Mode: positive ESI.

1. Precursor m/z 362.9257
158.963 100%, 226.950 31%, 191.075 17%, 129.102 12%, 175.120 10%, 361.180 9%, 159.074 6%, 248.100 6%, 345.146 5%, 167.079 5%, 141.066 5%, 227.967 5%, 328.089 4%, 159.969 4%, 124.038 4% = C6H6NO2+, 161.014 4%, 305.168 4%, 297.096 4%, 360.185 4%, 319.145 3%, 359.162 3%, 115.084 3%
Assignment: Ion formula probably C11H6Cl3N4O2S+. Confidence 0.68. It comes off at 0.9 min.
Structure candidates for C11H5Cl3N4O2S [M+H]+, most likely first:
- 2,6-dichloro-9-(2-chlorophenyl)sulfonylpurine, O=S(=O)(c1ccccc1Cl)n1cnc2c(Cl)nc(Cl)nc21 (20%)
- something else (80%)

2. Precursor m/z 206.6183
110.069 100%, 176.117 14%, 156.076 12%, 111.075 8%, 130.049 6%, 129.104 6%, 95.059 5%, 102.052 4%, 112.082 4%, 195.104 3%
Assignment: Unknown. It comes off at 0.8 min.

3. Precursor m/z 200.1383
99.054 100% = C4H7N2O+ (C5H11NO lost), 183.111 97% = C9H15N2O2+ (NH3 lost), 155.117 69% = C8H15N2O+ (CH3NO lost), 110.071 38% = C5H8N3+ (C4H10O2 lost), 128.054 34%, 112.072 28%, 175.119 18%, 127.049 16% = C5H7N2O2+ (C4H11N lost), 95.048 14% = C6H7O+ (C3H11N3O lost), 110.094 12%, 130.093 10%, 138.087 10%, 184.118 9%, 98.062 9%, 124.080 9%, 158.095 9%, 185.105 9%, 180.078 8%, 116.065 8%, 136.050 8%, 152.085 8%, 113.032 8%
Assignment: Ion formula probably C9H18N3O2+. The call may need more than this one scan. Confidence 0.82. It comes off at 1.0 min.
Structure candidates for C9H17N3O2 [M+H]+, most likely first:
- 3-(4-aminobutyl)-6-methylpiperazine-2,5-dione, CC1NC(=O)C(CCCCN)NC1=O (28%)
- something else (72%)

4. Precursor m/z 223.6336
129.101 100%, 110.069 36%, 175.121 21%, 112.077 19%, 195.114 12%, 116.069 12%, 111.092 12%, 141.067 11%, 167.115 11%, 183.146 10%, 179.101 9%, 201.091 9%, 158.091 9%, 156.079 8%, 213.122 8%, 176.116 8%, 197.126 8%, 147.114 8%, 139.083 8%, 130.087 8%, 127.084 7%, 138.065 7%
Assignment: Not annotated. It comes off at 1.0 min.

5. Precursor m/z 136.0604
119.033 100% = C4H7O4+ (NH3 lost), 136.060 67% = C4H10NO4+ (precursor), 120.035 8%, 109.051 5%
Assignment: Ion formula probably C4H10NO4+. Possibly formed in the source. Confidence 0.81. It comes off at 1.1 min.

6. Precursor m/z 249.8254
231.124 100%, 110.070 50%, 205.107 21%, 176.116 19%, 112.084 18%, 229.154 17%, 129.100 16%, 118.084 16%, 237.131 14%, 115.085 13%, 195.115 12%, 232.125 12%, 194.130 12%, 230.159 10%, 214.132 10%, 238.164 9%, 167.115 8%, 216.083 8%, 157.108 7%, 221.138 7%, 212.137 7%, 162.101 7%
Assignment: Unassigned. It comes off at 1.1 min.

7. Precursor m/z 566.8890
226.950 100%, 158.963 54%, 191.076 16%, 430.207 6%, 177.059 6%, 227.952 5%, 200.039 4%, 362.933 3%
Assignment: Reads as inorganic or metal-containing ion. A better scan would help confirm this. Confidence 0.51. It comes off at 0.9 min.

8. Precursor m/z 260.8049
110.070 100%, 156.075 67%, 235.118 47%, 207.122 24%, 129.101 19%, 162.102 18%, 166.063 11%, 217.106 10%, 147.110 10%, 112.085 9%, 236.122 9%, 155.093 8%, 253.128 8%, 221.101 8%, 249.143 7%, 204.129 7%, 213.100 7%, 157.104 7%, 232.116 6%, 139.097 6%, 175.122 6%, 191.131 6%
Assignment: Unassigned. It comes off at 0.8 min.

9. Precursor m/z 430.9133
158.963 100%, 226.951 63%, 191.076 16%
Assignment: Reads as salt cluster ion (C6O6F9Na4+). Confidence 0.95. It comes off at 0.9 min.

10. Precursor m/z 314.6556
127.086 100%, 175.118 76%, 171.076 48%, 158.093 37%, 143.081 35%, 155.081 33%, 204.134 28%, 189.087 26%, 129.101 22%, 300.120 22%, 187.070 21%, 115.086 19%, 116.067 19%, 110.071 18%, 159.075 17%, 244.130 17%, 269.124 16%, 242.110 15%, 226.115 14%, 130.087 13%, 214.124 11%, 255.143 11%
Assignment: Not annotated. It comes off at 1.1 min.

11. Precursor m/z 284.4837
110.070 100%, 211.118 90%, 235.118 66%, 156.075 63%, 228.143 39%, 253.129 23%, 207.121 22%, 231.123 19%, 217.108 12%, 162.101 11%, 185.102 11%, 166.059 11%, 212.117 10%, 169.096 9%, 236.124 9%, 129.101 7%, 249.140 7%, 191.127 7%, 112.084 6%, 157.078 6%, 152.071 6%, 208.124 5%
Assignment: Unassigned. It comes off at 0.8 min.

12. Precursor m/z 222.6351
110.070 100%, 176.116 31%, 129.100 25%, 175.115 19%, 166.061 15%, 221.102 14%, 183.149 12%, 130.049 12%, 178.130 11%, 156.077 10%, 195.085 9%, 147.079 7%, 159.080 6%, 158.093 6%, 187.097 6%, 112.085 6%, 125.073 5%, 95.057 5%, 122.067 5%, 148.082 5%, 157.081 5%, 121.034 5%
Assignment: Not annotated. It comes off at 0.8 min.

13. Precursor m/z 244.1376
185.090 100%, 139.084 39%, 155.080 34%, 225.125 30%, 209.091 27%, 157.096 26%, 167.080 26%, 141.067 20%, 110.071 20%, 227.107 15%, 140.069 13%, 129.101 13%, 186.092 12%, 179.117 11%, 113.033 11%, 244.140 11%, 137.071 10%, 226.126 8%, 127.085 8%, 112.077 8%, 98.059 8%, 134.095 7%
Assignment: By mass alone: 167.080 C8H11N2O2+, 157.096 C7H13N2O2+, 129.101 C6H13N2O+, 113.033 C4H5N2O2+. It comes off at 1.0 min.

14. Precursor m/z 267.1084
211.107 100% = C10H15N2O3+ (CN2O lost), 110.070 22% = C5H8N3+ (C6H7NO4 lost), 136.060 16%, 141.064 13% = C6H9N2O2+ (C5H6N2O2 lost), 176.080 11% = C9H10N3O+ (C2H5NO3 lost), 165.100 10% = C9H13N2O+ (C2H2N2O3 lost), 183.111 8% = C9H15N2O2+ (C2N2O2 lost), 221.102 8% = C10H13N4O2+ (CH2O2 lost), 156.076 7% = C6H10N3O2+ (C5H5NO2 lost), 210.123 6%, 249.097 3%
Assignment: Likely formula C11H14N4O4 ([M+H]+, ion C11H15N4O4+). Confidence 0.83. It comes off at 1.1 min.
Structure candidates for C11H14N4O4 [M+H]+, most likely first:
- O=C1CCC(C(=O)NC(Cc2cnc[nH]2)C(=O)O)N1 (22%)
- something else (78%)

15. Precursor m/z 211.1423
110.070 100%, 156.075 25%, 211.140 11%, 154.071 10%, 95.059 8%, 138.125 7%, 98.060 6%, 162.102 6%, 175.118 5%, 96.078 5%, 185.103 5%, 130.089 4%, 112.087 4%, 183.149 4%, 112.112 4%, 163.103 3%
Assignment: Composition C11H19N2O2+; not identified further. A better scan would help confirm this. Much of the strong signal is not assigned to this ion. It comes off at 0.8 min.

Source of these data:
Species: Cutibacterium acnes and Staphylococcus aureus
Mass spectrometer: maXis
Material: culture supernatant XAD16 extract
Method: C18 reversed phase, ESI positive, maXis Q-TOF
Treatment: coculture
Setting: anaerobic culture
Medium: BHI liquid medium
Strain: KPA171202 and JE2
Title: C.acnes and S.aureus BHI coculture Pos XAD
